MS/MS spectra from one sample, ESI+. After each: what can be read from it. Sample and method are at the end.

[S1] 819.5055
{"mz": 138.0217, "int": 14} [C3H8NO3S+]
{"mz": 156.0322, "int": 100} [C3H10NO4S+]
{"mz": 157.0351, "int": 4}
{"mz": 392.2463, "int": 9}
{"mz": 410.2564, "int": 72}
Result: Ion formula probably C38H79N2O12S2+. It comes off at 654 s.

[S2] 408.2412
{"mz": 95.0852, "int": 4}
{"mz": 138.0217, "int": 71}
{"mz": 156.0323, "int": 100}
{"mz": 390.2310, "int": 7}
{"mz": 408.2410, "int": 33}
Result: Ranked ion formulas (unconfirmed): C19H38NO6S+, score 0.79. If right, neutral C19H37NO6S, [M+H]+. Assuming C19H38NO6S+: assigned ions: 390.2310 C19H36NO5S+, 156.0323 C3H10NO4S+, 138.0217 C3H8NO3S+, 95.0852 C7H11+. It comes off at 635 s.

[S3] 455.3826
{"mz": 70.0645, "int": 12} [C4H8N+]
{"mz": 84.0804, "int": 100} [C5H10N+]
{"mz": 95.0851, "int": 6} [C7H11+]
{"mz": 111.0912, "int": 3}
{"mz": 116.0702, "int": 28} [C5H10NO2+]
{"mz": 129.1019, "int": 63} [C6H13N2O+]
{"mz": 147.1121, "int": 14} [C6H15N2O2+]
{"mz": 455.3831, "int": 98} [C26H51N2O4+ (precursor)]
Result: Ion formula probably C26H51N2O4+. It comes off at 877 s.

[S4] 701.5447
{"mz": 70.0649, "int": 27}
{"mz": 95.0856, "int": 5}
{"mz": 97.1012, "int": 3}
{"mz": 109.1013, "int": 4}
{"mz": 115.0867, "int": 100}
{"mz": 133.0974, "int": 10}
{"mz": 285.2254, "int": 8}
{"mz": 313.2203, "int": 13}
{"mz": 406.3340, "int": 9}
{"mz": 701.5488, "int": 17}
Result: Low-mass fragments fit 115.0867 C5H11N2O+, 70.0649 C4H8N+. It comes off at 1214 s.

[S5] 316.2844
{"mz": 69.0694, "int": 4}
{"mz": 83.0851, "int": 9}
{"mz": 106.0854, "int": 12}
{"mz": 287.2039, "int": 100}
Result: Ion formula C18H38NO3+; adduct and structure open. Much of the strong signal is not assigned to this ion. It comes off at 767 s.

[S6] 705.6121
{"mz": 70.0645, "int": 29} [C4H8N+]
{"mz": 95.0852, "int": 4}
{"mz": 115.0863, "int": 100} [C5H11N2O+]
{"mz": 116.0702, "int": 22} [C5H10NO2+]
{"mz": 133.0969, "int": 10} [C5H13N2O2+]
{"mz": 141.0655, "int": 3}
{"mz": 159.0760, "int": 5} [C6H11N2O3+]
{"mz": 291.2686, "int": 6} [C20H35O+]
{"mz": 387.3368, "int": 6} [C25H43N2O+]
{"mz": 397.3423, "int": 3}
{"mz": 406.3322, "int": 16} [C25H44NO3+]
{"mz": 423.3584, "int": 7} [C25H47N2O3+]
{"mz": 705.6133, "int": 73} [C43H81N2O5+ (precursor)]
Result: Ion C43H81N2O5+, likely [M+H]+ of C43H80N2O5; structure open. It comes off at 1033 s.
Ranked candidates for C43H80N2O5 [M+H]+: CCCCCCCCC=CCCCCCCCC(=O)OC(C=CCCCCCCCC)CCCCCCCCC(=O)NC(CCCN)C(=O)O: 0.17 | CCCCCCCCC=CCCCCCCCC(=O)OC(CCCCCCCC=CCCCCCCCC)CC(=O)NC(CCCN)C(=O)O (in silico): 0.08 | CCCCCCC=CCC=CCCCCCCCCCC(=O)OC(CCCCCCCC)CCCCCCCC(=O)NC(CCCN)C(=O)O: 0.04 | not listed: 0.71

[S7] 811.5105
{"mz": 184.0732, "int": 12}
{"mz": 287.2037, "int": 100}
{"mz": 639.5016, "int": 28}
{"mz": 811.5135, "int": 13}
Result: Ion formula probably C44H76O11P+. Much of the strong signal is not assigned to this ion. It comes off at 1054 s.

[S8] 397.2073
{"mz": 70.0642, "int": 19} [C4H8N+]
{"mz": 86.0959, "int": 29} [C5H12N+]
{"mz": 116.0701, "int": 100} [C5H10NO2+]
{"mz": 229.1546, "int": 3}
{"mz": 397.2062, "int": 5} [C18H29N4O6+ (precursor)]
Result: Ion C18H29N4O6+, likely [M+H]+ of C18H28N4O6; structure open. Class: Polypeptides. It comes off at 321 s.
Ranked candidates for C18H28N4O6 [M+H]+: CC(C)CC(NC(=O)CNC(=O)C1CCC(=O)N1)C(=O)N1CCCC1C(=O)O (in silico): 0.14 | CCC(C)C(NC(=O)CNC(=O)C1CCC(=O)N1)C(=O)N1CCCC1C(=O)O (in silico): 0.06 | not listed: 0.80

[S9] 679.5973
{"mz": 70.0645, "int": 22} [C4H8N+]
{"mz": 95.0850, "int": 3}
{"mz": 115.0862, "int": 100} [C5H11N2O+]
{"mz": 133.0966, "int": 7} [C5H13N2O2+]
{"mz": 159.0755, "int": 4}
{"mz": 406.3317, "int": 8} [C25H44NO3+]
{"mz": 679.5967, "int": 69} [C41H79N2O5+ (precursor)]
Result: Ion C41H79N2O5+, likely [M+H]+ of C41H78N2O5; structure open. Class: Carboxylic acids and derivatives. It comes off at 1031 s.
Ranked candidates for C41H78N2O5 [M+H]+: CCCCCCCCC=CC(CCCCCCCCC(=O)NC(CCCN)C(=O)O)OC(=O)CCCCCCCCCCCCCCC: 0.30 | CCCCCCCCC=CCCCCCCCC(CC(=O)NC(CCCN)C(=O)O)OC(=O)CCCCCCCCCCCCCCC (in silico): 0.06 | not listed: 0.64

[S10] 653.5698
{"mz": 95.0853, "int": 29} [C7H11+]
{"mz": 111.1164, "int": 17} [C8H15+]
{"mz": 123.1169, "int": 13} [C9H15+]
{"mz": 133.1003, "int": 7} [C10H13+]
{"mz": 137.1325, "int": 9} [C10H17+]
{"mz": 161.1330, "int": 6} [C12H17+]
{"mz": 165.1264, "int": 5} [C11H17O+]
{"mz": 179.1429, "int": 5} [C12H19O+]
{"mz": 189.1634, "int": 5} [C14H21+]
{"mz": 249.2575, "int": 18} [C18H33+]
{"mz": 267.2683, "int": 100} [C18H35O+]
{"mz": 291.2684, "int": 22} [C20H35O+]
{"mz": 327.2897, "int": 26} [C20H39O3+]
Result: Ion formula probably C40H77O6+. It comes off at 980 s.

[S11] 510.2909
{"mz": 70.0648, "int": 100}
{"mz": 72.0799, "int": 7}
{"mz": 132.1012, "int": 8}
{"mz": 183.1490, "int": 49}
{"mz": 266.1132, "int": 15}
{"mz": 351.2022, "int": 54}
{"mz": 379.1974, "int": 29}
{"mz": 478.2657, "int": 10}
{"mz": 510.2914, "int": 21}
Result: Losses from the precursor: CH4O to 478.2657. Low-mass fragments fit 72.0799 C4H10N+, 70.0648 C4H8N+. It comes off at 408 s.

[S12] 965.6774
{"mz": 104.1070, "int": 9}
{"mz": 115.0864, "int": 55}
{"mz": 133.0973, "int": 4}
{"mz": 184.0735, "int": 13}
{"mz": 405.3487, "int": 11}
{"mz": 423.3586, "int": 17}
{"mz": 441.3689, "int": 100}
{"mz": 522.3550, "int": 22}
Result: Low-mass fragments fit 115.0864 C5H11N2O+, 104.1070 C5H14NO+. It comes off at 797 s.

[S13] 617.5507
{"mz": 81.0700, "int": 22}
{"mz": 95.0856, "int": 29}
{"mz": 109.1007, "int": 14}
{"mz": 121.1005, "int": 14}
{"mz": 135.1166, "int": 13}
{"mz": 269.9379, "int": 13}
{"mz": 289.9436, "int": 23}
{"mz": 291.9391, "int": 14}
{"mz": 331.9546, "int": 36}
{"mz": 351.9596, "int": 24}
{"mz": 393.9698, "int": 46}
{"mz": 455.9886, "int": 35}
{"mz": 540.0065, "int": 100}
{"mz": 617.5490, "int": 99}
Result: Low-mass fragments fit 135.1166 C10H15+, 121.1005 C9H13+, 109.1007 C8H13+, 95.0856 C7H11+, 81.0700 C6H9+. It comes off at 1197 s.

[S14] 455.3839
{"mz": 70.0648, "int": 11} [C4H8N+]
{"mz": 84.0803, "int": 47} [C5H10N+]
{"mz": 95.0849, "int": 4} [C7H11+]
{"mz": 111.0917, "int": 3} [C6H11N2+]
{"mz": 116.0702, "int": 28} [C5H10NO2+]
{"mz": 129.1019, "int": 45} [C6H13N2O+]
{"mz": 147.1127, "int": 9} [C6H15N2O2+]
{"mz": 455.3836, "int": 100} [C26H51N2O4+ (precursor)]
Result: Ion formula probably C26H51N2O4+. It comes off at 806 s.

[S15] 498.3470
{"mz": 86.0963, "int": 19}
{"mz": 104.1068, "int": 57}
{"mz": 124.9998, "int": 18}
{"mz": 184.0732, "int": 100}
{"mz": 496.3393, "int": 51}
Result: Ion formula C24H51NO7P+; adduct and structure open. Class: Glycerophospholipids. The selected precursor is its M+2 isotope peak. It comes off at 765 s.

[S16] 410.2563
{"mz": 138.0217, "int": 62} [C3H8NO3S+]
{"mz": 156.0322, "int": 100} [C3H10NO4S+]
{"mz": 157.0353, "int": 4}
{"mz": 392.2465, "int": 8} [C19H38NO5S+ loss of H2O]
{"mz": 410.2567, "int": 23} [C19H40NO6S+ (precursor)]
Result: Ion C19H40NO6S+, likely [M+H]+ of C19H39NO6S; structure open. It comes off at 639 s.

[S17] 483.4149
{"mz": 70.0646, "int": 19} [C4H8N+]
{"mz": 74.0233, "int": 5} [C2H4NO2+]
{"mz": 83.0850, "int": 3} [C6H11+]
{"mz": 88.0753, "int": 5} [C4H10NO+]
{"mz": 95.0851, "int": 5} [C7H11+]
{"mz": 97.1010, "int": 2} [C7H13+]
{"mz": 109.1010, "int": 2} [C8H13+]
{"mz": 112.0754, "int": 9} [C6H10NO+]
{"mz": 114.0547, "int": 3} [C5H8NO2+]
{"mz": 116.0701, "int": 53} [C5H10NO2+]
{"mz": 158.0808, "int": 17} [C7H12NO3+]
{"mz": 406.3312, "int": 5} [C25H44NO3+ loss of C3H11NO]
{"mz": 424.3419, "int": 5} [C25H46NO4+ loss of C3H9N]
{"mz": 483.4149, "int": 100} [C28H55N2O4+ (precursor)]
Result: Ion formula probably C28H55N2O4+. Class: Carboxylic acids and derivatives. It comes off at 852 s.

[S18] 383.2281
{"mz": 70.0647, "int": 45} [C4H8N+]
{"mz": 127.0863, "int": 100} [C6H11N2O+]
{"mz": 155.0810, "int": 64} [C7H11N2O2+]
{"mz": 215.1388, "int": 5} [C10H19N2O3+ loss of C8H12N2O2]
{"mz": 268.1653, "int": 44} [C13H22N3O3+ loss of C5H9NO2]
{"mz": 383.2287, "int": 12} [C18H31N4O5+ (precursor)]
Result: Ion C18H31N4O5+, likely [M+H]+ of C18H30N4O5; structure open. It comes off at 295 s.
Ranked candidates for C18H30N4O5 [M+H]+: CCC(C)C(NC(=O)C1CCCN1C(=O)CN)C(=O)N1CCCC1C(=O)O: 0.24 | not listed: 0.76

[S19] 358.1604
{"mz": 86.0962, "int": 100} [C5H12N+]
{"mz": 88.0391, "int": 19} [C3H6NO2+]
{"mz": 116.0703, "int": 7} [C5H10NO2+]
{"mz": 132.1016, "int": 75} [C6H14NO2+]
{"mz": 139.0500, "int": 11} [C6H7N2O2+]
{"mz": 155.0814, "int": 3}
{"mz": 166.0860, "int": 4} [C9H12NO2+ loss of C6H12N2O5]
{"mz": 181.0605, "int": 22} [C8H9N2O3+ loss of C7H15NO4]
{"mz": 199.0713, "int": 9} [C8H11N2O4+ loss of C7H13NO3]
{"mz": 227.0662, "int": 11} [C9H11N2O5+ loss of C6H13NO2]
{"mz": 312.1553, "int": 6} [C14H22N3O5+ loss of CH2O2]
{"mz": 358.1592, "int": 3} [C15H24N3O7+ (precursor)]
Result: Ion C15H24N3O7+, likely [M+H]+ of C15H23N3O7; structure open. It comes off at 213 s.
Ranked candidates for C15H23N3O7 [M+H]+: CCC(C)C(NC(=O)C(CC(=O)O)NC(=O)C1CCC(=O)N1)C(=O)O (in silico): 0.14 | not listed: 0.86

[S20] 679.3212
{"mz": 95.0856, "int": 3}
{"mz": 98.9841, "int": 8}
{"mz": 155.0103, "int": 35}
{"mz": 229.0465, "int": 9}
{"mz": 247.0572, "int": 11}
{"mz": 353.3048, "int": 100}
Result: Ranked ion formulas (unconfirmed): C40H48NaO8+, score 0.09. It comes off at 702 s.

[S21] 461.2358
{"mz": 70.0646, "int": 44} [C4H8N+]
{"mz": 72.0805, "int": 6} [C4H10N+]
{"mz": 98.0595, "int": 8} [C5H8NO+]
{"mz": 126.0545, "int": 5} [C6H8NO2+]
{"mz": 138.0518, "int": 6}
{"mz": 197.1283, "int": 29} [C10H17N2O2+]
{"mz": 198.1309, "int": 5}
{"mz": 263.1386, "int": 31} [C14H19N2O3+ loss of C7H15N2NaO3]
{"mz": 318.1749, "int": 6}
{"mz": 360.1917, "int": 26} [C19H26N3O4+ loss of C2H8NNaO2]
{"mz": 459.2595, "int": 28}
{"mz": 461.2359, "int": 100} [C21H34N4NaO6+ (precursor)]
Result: Ion C21H34N4NaO6+, likely [M+Na]+ of C21H34N4O6; structure open. Another ion of the same compound would help confirm this. It comes off at 366 s.

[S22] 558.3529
{"mz": 86.0961, "int": 24} [C5H12N+]
{"mz": 104.1068, "int": 100} [C5H14NO+]
{"mz": 146.9816, "int": 36} [C2H5NaO4P+]
{"mz": 499.2801, "int": 22} [C24H45NaO7P+ loss of C3H9N]
{"mz": 558.3527, "int": 92} [C27H54NNaO7P+ (precursor)]
Result: Tentatively the lipid LPC 19:1 (C27H54NO7P, [M+Na]+). It comes off at 825 s.

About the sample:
Sample origin: Ruegeria
Mass spectrometer: impact II
Preparation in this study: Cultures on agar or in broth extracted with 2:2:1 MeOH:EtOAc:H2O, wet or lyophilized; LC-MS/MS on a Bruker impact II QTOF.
Sample: strain: Ofav3-42; extract: Wet; medium: agar
Study: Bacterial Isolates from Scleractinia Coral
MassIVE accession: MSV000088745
